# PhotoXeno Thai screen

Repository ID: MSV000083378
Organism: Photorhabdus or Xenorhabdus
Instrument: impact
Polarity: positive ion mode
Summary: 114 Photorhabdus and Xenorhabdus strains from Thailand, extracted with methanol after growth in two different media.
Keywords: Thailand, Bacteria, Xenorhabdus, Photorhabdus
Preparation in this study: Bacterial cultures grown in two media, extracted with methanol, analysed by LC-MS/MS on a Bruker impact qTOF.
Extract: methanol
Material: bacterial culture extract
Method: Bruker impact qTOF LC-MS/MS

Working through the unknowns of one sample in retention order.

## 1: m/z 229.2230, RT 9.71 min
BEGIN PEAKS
99.0512;3.5
99.1141;8.8
109.1037;3.2
115.0523;8.5
115.9428;3.2
117.9377;3.6
128.9429;4.9
132.0076;4.0
132.1237;3.3
139.9888;11.2
143.0475;3.5
161.0629;4.3
164.9397;3.3
170.0992;4.3
172.2056;100.0 C11H26N+
173.2093;19.5
181.1001;7.4
191.0856;6.0
193.9874;3.1
202.0759;10.9
204.9444;3.4
205.0953;3.1
END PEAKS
Ion C13H29N2O+, likely [M+H]+ of C13H28N2O; structure open. A better scan would help confirm this.
Candidates for C13H28N2O [M+H]+, with the chance of each: 2-amino-N-undecylacetamide, CCCCCCCCCCCNC(=O)CN, p=0.39; none of these, p=0.61

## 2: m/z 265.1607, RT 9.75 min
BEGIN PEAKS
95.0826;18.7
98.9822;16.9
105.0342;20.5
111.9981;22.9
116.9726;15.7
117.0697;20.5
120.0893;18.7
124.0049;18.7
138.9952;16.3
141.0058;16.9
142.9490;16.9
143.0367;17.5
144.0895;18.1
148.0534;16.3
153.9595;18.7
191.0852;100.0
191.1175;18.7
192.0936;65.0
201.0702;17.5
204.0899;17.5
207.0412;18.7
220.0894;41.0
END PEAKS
No confident match or formula.

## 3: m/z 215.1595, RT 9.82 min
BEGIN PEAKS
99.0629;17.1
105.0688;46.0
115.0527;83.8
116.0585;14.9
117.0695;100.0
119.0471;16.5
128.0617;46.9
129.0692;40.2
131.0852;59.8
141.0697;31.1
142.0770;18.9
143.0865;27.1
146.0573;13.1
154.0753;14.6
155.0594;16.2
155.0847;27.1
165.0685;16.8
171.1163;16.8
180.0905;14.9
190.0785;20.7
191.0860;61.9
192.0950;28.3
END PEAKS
No annotation.

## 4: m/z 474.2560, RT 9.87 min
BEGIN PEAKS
120.9664;7.3 C2H2O4P+
145.9967;4.0 C2H6NNaO3P+
164.0096;2.1
195.0024;8.7
311.2571;24.0
311.2888;2.3
312.2630;4.7
351.2487;4.4 C19H36NaO4+
413.2055;11.2 C19H35NaO6P+
414.2066;2.4
429.1743;2.8
431.2174;100.0 C19H37NaO7P+
431.3067;2.9
432.2203;21.4
433.2234;3.5
447.1848;2.3
474.2597;25.8 C21H42NNaO7P+ (precursor)
END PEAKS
Tentatively the lipid LPE 16:1 (C21H42NO7P, [M+Na]+).

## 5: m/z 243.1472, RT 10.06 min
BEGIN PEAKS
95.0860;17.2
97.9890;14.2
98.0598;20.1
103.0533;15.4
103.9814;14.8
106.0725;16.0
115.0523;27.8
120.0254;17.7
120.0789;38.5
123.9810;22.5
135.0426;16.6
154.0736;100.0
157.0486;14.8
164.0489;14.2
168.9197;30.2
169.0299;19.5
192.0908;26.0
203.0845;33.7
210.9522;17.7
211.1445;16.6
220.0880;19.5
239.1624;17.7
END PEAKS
By mass alone: 95.0860 C7H11+.

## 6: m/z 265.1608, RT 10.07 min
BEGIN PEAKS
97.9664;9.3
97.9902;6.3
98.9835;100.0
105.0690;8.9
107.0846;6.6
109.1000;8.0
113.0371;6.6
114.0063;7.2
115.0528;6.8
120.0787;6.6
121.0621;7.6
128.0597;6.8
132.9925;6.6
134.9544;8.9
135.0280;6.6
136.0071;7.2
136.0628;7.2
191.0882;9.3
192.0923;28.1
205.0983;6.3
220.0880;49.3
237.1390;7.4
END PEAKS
Unknown.

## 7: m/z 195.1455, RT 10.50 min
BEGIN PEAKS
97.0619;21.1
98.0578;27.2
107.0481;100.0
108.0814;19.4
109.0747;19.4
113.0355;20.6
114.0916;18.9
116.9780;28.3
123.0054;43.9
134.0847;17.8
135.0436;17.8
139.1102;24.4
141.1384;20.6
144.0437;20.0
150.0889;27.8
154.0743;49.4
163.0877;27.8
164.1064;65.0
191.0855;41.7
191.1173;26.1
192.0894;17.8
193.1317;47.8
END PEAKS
Neutral losses: C2H7N to 150.0889. By mass alone: 141.1384 C8H17N2+.

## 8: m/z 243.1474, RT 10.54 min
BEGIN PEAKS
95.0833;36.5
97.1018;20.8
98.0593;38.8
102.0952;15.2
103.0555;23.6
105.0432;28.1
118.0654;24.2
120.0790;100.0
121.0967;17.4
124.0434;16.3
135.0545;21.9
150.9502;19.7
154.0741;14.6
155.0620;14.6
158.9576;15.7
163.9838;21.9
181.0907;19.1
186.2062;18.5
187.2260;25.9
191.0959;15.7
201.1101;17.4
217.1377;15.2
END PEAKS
By mass alone: 97.1018 C7H13+. Candidate ion formulas, none certain: C15H19N2O+ 0.34.

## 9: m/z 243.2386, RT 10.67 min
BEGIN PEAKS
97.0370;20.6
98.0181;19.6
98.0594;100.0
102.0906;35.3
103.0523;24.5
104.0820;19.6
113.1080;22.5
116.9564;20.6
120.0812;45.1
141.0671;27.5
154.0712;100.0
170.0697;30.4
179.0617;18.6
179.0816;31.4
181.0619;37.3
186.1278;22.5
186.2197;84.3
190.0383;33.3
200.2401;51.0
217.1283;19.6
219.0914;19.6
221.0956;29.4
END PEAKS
No annotation.

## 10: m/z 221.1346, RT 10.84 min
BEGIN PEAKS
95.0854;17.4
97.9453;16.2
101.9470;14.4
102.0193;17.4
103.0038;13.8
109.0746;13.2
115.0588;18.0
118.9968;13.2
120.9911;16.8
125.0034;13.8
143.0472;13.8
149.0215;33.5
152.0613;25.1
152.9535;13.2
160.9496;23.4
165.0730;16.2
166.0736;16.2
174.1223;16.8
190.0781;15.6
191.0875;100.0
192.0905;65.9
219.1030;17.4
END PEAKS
Neutral losses: C4H8 to 165.0730.

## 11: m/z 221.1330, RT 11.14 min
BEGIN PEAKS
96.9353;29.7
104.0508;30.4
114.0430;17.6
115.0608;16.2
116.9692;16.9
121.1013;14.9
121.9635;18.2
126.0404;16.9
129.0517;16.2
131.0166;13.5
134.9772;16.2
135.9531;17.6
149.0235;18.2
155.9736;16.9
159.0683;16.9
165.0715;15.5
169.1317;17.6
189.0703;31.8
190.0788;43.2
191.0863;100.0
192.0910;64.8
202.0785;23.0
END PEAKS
Neutral losses: C4H8 to 165.0715. Candidate ion formulas, none certain: C17H17+ 0.09.

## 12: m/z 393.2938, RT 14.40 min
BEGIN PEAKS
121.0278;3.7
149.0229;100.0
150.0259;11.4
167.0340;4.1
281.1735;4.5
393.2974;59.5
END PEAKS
Ion C22H42NaO4+, likely [M+Na]+ of C22H42O4; structure open.

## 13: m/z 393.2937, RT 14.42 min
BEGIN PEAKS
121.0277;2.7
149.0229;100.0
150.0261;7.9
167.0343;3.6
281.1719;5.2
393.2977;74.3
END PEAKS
Ion C22H42NaO4+, likely [M+Na]+ of C22H42O4; structure open.

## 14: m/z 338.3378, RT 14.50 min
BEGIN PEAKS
95.0843;64.6 C7H11+
97.0637;55.8 C6H9O+
97.0996;100.0 C7H13+
100.0747;56.4 C5H10NO+
107.0854;35.0 C8H11+
109.1005;32.0 C8H13+
111.0797;57.2 C7H11O+
111.1160;51.6 C8H15+
114.0908;56.5 C6H12NO+
121.1002;34.3 C9H13+
123.1161;19.1 C9H15+
125.0952;31.0 C8H13O+
125.1312;24.9 C9H17+
128.1061;31.7 C7H14NO+
135.1159;33.3 C10H15+
137.1313;14.8 C10H17+
142.1203;17.7 C8H16NO+
149.1317;34.1 C11H17+
156.1375;23.6 C9H18NO+
163.1482;16.1 C12H19+
177.1645;13.3 C13H21+
336.2708;14.5
END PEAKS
Tentatively the lipid FA 22:1 amide (C22H43NO, [M+H]+).

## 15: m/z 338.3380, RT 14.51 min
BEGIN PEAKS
95.0845;63.8 C7H11+
97.0632;35.5 C6H9O+
97.1001;100.0 C7H13+
100.0750;39.7 C5H10NO+
107.0847;33.3 C8H11+
109.1003;30.3 C8H13+
111.0795;40.8 C7H11O+
111.1160;42.3 C8H15+
114.0902;45.6 C6H12NO+
121.1011;33.5 C9H13+
123.1165;17.6 C9H15+
125.0954;32.0 C8H13O+
128.1066;28.1 C7H14NO+
135.1167;37.5 C10H15+
139.1112;15.9 C9H15O+
142.1223;15.0 C8H16NO+
149.1330;26.7 C11H17+
163.1484;16.8 C12H19+
177.1647;14.1 C13H21+
303.3051;23.3 C22H39+
321.3146;19.6 C22H41O+
338.3414;32.2 C22H44NO+ (precursor)
END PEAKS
Tentatively the lipid FA 22:1 amide (C22H43NO, [M+H]+).
